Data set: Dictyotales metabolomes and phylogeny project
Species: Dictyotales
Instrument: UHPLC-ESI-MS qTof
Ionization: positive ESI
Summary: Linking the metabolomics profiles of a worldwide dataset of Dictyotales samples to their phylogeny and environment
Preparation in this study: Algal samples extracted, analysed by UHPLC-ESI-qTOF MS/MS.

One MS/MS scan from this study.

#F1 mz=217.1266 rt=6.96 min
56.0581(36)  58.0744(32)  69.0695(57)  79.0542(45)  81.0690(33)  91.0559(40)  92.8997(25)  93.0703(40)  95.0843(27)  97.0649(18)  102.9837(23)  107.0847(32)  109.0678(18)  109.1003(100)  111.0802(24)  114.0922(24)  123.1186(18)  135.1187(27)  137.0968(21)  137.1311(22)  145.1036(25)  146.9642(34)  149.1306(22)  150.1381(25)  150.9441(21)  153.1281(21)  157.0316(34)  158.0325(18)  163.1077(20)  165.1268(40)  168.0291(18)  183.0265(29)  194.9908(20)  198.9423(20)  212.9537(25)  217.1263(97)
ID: Low-mass fragments fit 163.1077 C6H15N2O3+, 153.1281 C10H17O+, 81.0690 C6H9+, 69.0695 C5H9+. No confident formula. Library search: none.
